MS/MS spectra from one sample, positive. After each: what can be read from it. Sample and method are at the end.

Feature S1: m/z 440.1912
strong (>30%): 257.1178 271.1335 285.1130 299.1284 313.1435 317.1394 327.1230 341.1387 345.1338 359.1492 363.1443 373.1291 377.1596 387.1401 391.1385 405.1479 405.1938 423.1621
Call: Composition C21H30NO9+; not identified further. RT = 359 s.
Fragment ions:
m/z 391.1385 C20H23O8+ (CH7NO lost)
m/z 377.1596 C20H25O7+ (CH5NO2 lost)
m/z 373.1291 C20H21O7+ (CH9NO2 lost)
m/z 363.1443 C19H23O7+ (C2H7NO2 lost)
m/z 359.1492 C20H23O6+ (CH7NO3 lost)
m/z 345.1338 C19H21O6+ (C2H9NO3 lost)
m/z 341.1387 C20H21O5+ (CH9NO4 lost)
m/z 327.1230 C19H19O5+
m/z 317.1394 C18H21O5+
m/z 313.1435 C19H21O4+
m/z 299.1284 C18H19O4+
m/z 271.1335 C17H19O3+
m/z 257.1178 C16H17O3+

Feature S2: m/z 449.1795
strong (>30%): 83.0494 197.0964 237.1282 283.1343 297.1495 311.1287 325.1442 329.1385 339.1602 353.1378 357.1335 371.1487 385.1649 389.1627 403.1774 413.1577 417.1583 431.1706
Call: Likely formula C23H28O9 ([M+H]+, ion C23H29O9+). This scan alone may not settle the call. RT = 356 s.
Fragment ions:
m/z 431.1706 C23H27O8+ (H2O lost)
m/z 385.1649 C22H25O6+ (CH2O2 + H2O lost)
m/z 371.1487 C21H23O6+ (C2H6O3 lost)
m/z 357.1335 C20H21O6+ (C3H8O3 lost)
m/z 353.1378 C21H21O5+ (C2H8O4 lost)
m/z 339.1602 C21H23O4+
m/z 329.1385 C19H21O5+
m/z 325.1442 C20H21O4+
m/z 311.1287 C19H19O4+
m/z 297.1495 C19H21O3+
m/z 283.1343 C18H19O3+
m/z 237.1282 C17H17O+
m/z 197.0964 C14H13O+
m/z 83.0494 C5H7O+

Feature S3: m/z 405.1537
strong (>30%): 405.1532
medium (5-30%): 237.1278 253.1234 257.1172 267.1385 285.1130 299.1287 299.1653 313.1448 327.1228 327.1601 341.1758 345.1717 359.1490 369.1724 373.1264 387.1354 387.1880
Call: Likely calcium adduct ion: CaC15H29N2O8+. RT = 374 s

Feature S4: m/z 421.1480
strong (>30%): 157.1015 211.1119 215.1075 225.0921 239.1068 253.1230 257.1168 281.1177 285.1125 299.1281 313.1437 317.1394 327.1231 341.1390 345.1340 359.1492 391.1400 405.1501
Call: Ion formula probably C19H26NaO9+. This ion alone may not settle the call. RT = 354 s.
Fragment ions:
m/z 345.1340 C19H21O6+ (H5NaO3 lost)
m/z 327.1231 C19H19O5+ (H7NaO4 lost)
m/z 317.1394 C18H21O5+
m/z 299.1281 C18H19O4+
m/z 285.1125 C17H17O4+
m/z 281.1177 C18H17O3+
m/z 257.1168 C16H17O3+
m/z 253.1230 C17H17O2+
m/z 239.1068 C16H15O2+
m/z 225.0921 C15H13O2+
m/z 215.1075 C14H15O2+
m/z 211.1119 C15H15O+
m/z 157.1015 C12H13+

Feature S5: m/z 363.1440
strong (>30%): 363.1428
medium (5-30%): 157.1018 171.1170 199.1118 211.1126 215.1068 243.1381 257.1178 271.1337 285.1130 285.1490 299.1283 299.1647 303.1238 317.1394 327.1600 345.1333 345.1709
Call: Likely formula C19H22O7 ([M+H]+, ion C19H23O7+). RT = 353 s.
Fragment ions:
m/z 363.1428 C19H23O7+ (precursor)
m/z 345.1333 C19H21O6+ (H2O lost)
m/z 317.1394 C18H21O5+ (CH2O2 lost)
m/z 303.1238 C17H19O5+ (C2H4O2 lost)
m/z 299.1283 C18H19O4+ (CH2O2 + H2O lost)
m/z 285.1490 C18H21O3+ (CH2O4 lost)
m/z 285.1130 C17H17O4+ (C2H6O3 lost)
m/z 271.1337 C17H19O3+ (C2H4O4 lost)
m/z 257.1178 C16H17O3+
m/z 243.1381 C16H19O2+
m/z 215.1068 C14H15O2+
m/z 211.1126 C15H15O+
m/z 199.1118 C14H15O+
m/z 171.1170 C13H15+
m/z 157.1018 C12H13+

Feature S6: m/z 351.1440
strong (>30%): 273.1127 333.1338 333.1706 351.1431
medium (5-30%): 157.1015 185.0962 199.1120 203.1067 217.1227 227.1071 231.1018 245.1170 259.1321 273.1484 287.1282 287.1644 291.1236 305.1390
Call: Likely formula C18H22O7 ([M+H]+, ion C18H23O7+). RT = 373 s.
Fragment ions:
m/z 351.1431 C18H23O7+ (precursor)
m/z 333.1338 C18H21O6+ (H2O lost)
m/z 305.1390 C17H21O5+ (CH2O2 lost)
m/z 291.1236 C16H19O5+ (C2H4O2 lost)
m/z 287.1282 C17H19O4+ (CH2O2 + H2O lost)
m/z 273.1484 C17H21O3+ (CH2O4 lost)
m/z 273.1127 C16H17O4+ (C2H6O3 lost)
m/z 245.1170 C15H17O3+
m/z 231.1018 C14H15O3+
m/z 227.1071 C15H15O2+
m/z 217.1227 C14H17O2+
m/z 203.1067 C13H15O2+
m/z 199.1120 C14H15O+
m/z 185.0962 C13H13O+
m/z 157.1015 C12H13+

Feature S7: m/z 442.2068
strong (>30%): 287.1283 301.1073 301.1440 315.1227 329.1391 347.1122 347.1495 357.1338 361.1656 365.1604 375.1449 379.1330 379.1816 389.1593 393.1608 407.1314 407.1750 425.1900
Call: Likely formula C21H28O9 ([M+NH4]+, ion C21H32NO9+). RT = 367 s.
Fragment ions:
m/z 389.1593 C21H25O7+ (2 H2O + NH3 lost)
m/z 375.1449 C20H23O7+ (CH9NO2 lost)
m/z 365.1604 C19H25O7+ (C2H7NO2 lost)
m/z 361.1656 C20H25O6+ (CH7NO3 lost)
m/z 357.1338 C20H21O6+ (CH11NO3 lost)
m/z 347.1495 C19H23O6+ (C2H9NO3 lost)
m/z 347.1122 C18H19O7+ (C3H13NO2 lost)
m/z 329.1391 C19H21O5+
m/z 315.1227 C18H19O5+
m/z 301.1440 C18H21O4+

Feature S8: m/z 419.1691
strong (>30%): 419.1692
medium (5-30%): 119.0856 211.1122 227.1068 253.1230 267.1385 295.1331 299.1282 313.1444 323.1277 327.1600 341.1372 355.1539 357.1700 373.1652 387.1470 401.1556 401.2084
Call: Likely metal adduct ion. RT = 375 s

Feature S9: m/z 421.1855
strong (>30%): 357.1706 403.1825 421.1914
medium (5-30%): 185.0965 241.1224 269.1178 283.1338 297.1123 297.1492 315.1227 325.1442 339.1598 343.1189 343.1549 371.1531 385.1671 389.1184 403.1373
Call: Likely formula C22H28O8 ([M+H]+, ion C22H29O8+). RT = 354 s.
Fragment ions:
m/z 421.1914 C22H29O8+ (precursor)
m/z 357.1706 C21H25O5+ (CH2O2 + H2O lost)
m/z 343.1549 C20H23O5+ (C2H6O3 lost)
m/z 343.1189 C19H19O6+ (C3H10O2 lost)
m/z 339.1598 C21H23O4+ (CH6O4 lost)
m/z 325.1442 C20H21O4+ (C2H8O4 lost)
m/z 315.1227 C18H19O5+
m/z 297.1492 C19H21O3+
m/z 283.1338 C18H19O3+
m/z 269.1178 C17H17O3+
m/z 241.1224 C16H17O2+
m/z 185.0965 C13H13O+

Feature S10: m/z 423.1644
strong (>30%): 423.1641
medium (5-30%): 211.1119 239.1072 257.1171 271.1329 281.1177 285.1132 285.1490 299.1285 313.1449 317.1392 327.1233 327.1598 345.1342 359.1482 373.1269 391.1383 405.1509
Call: Likely formula C21H26O9 ([M+H]+, ion C21H27O9+). RT = 360 s.
Fragment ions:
m/z 423.1641 C21H27O9+ (precursor)
m/z 391.1383 C20H23O8+ (CH4O lost)
m/z 345.1342 C19H21O6+ (C2H6O3 lost)
m/z 327.1598 C20H23O4+ (CH4O5 lost)
m/z 327.1233 C19H19O5+ (C2H8O4 lost)
m/z 317.1392 C18H21O5+
m/z 313.1449 C19H21O4+
m/z 299.1285 C18H19O4+
m/z 285.1490 C18H21O3+
m/z 285.1132 C17H17O4+
m/z 281.1177 C18H17O3+
m/z 271.1329 C17H19O3+
m/z 257.1171 C16H17O3+
m/z 239.1072 C16H15O2+
m/z 211.1119 C15H15O+

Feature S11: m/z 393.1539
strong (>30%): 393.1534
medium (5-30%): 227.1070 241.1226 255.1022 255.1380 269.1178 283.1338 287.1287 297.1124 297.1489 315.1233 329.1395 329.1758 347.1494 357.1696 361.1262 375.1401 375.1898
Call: Likely formula C20H24O8 ([M+H]+, ion C20H25O8+). RT = 365 s.
Fragment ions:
m/z 393.1534 C20H25O8+ (precursor)
m/z 347.1494 C19H23O6+ (CH2O2 lost)
m/z 329.1395 C19H21O5+ (CH2O2 + H2O lost)
m/z 315.1233 C18H19O5+ (C2H6O3 lost)
m/z 297.1489 C19H21O3+ (CH4O5 lost)
m/z 297.1124 C18H17O4+ (C2H8O4 lost)
m/z 287.1287 C17H19O4+
m/z 283.1338 C18H19O3+
m/z 269.1178 C17H17O3+
m/z 255.1380 C17H19O2+
m/z 255.1022 C16H15O3+
m/z 241.1226 C16H17O2+
m/z 227.1070 C15H15O2+

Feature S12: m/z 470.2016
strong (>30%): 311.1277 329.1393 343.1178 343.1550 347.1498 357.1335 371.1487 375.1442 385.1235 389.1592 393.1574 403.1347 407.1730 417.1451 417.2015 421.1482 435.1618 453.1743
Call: Composition C22H32NO10+; not identified further. RT = 372 s.
Fragment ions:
m/z 417.2015 C19H31NO9+•
m/z 389.1592 C21H25O7+ (CH7NO3 lost)
m/z 375.1442 C20H23O7+ (C2H9NO3 lost)
m/z 371.1487 C21H23O6+ (CH9NO4 lost)
m/z 357.1335 C20H21O6+
m/z 347.1498 C19H23O6+
m/z 343.1550 C20H23O5+
m/z 343.1178 C19H19O6+
m/z 329.1393 C19H21O5+
m/z 311.1277 C19H19O4+

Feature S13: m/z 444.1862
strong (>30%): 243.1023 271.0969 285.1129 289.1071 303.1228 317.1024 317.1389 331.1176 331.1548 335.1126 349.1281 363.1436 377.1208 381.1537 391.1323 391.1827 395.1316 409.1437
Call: Likely formula C20H26O10 ([M+NH4]+, ion C20H30NO10+). RT = 358 s.
Fragment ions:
m/z 381.1537 C19H25O8+ (CH5NO2 lost)
m/z 363.1436 C19H23O7+ (CH7NO3 lost)
m/z 349.1281 C18H21O7+ (C2H9NO3 lost)
m/z 335.1126 C17H19O7+
m/z 331.1548 C19H23O5+
m/z 331.1176 C18H19O6+
m/z 317.1389 C18H21O5+
m/z 317.1024 C17H17O6+
m/z 303.1228 C17H19O5+
m/z 285.1129 C17H17O4+
m/z 243.1023 C15H15O3+

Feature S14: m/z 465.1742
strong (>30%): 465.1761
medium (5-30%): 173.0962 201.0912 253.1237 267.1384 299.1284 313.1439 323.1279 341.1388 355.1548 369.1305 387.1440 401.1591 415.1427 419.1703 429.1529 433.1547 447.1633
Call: Ion formula probably C21H30NaO10+. RT = 342 s.
Fragment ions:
m/z 465.1761 C21H30NaO10+ (precursor)
m/z 447.1633 C21H28NaO9+ (H2O lost)
m/z 401.1591 C20H26NaO7+ (CH2O2 + H2O lost)
m/z 387.1440 C21H23O7+ (H7NaO3 lost)
m/z 341.1388 C20H21O5+
m/z 323.1279 C20H19O4+
m/z 313.1439 C19H21O4+
m/z 299.1284 C18H19O4+
m/z 267.1384 C18H19O2+
m/z 253.1237 C17H17O2+
m/z 201.0912 C13H13O2+
m/z 173.0962 C12H13O+

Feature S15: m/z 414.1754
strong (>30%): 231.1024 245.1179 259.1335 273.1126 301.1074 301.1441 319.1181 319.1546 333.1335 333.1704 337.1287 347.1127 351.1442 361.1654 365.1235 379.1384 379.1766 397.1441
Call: Likely formula C19H24O9 ([M+NH4]+, ion C19H28NO9+). RT = 352 s.
Fragment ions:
m/z 379.1384 C19H23O8+ (H2O + NH3 lost)
m/z 365.1235 C18H21O8+ (CH7NO lost)
m/z 351.1442 C18H23O7+ (CH5NO2 lost)
m/z 347.1127 C18H19O7+ (CH9NO2 lost)
m/z 337.1287 C17H21O7+ (C2H7NO2 lost)
m/z 333.1335 C18H21O6+ (CH7NO3 lost)
m/z 319.1546 C18H23O5+ (CH5NO4 lost)
m/z 319.1181 C17H19O6+ (C2H9NO3 lost)
m/z 301.1441 C18H21O4+
m/z 301.1074 C17H17O5+
m/z 273.1126 C16H17O4+
m/z 259.1335 C16H19O3+
m/z 245.1179 C15H17O3+
m/z 231.1024 C14H15O3+

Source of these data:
Source given for the study: environmental samples
Mass spectrometer: Q Exactive
Study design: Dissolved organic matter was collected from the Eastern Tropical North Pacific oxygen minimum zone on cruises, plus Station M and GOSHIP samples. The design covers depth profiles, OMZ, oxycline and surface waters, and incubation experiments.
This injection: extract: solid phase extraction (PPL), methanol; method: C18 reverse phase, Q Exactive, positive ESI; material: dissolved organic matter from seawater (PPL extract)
Dataset: Lab ETNP 2017 and 2018
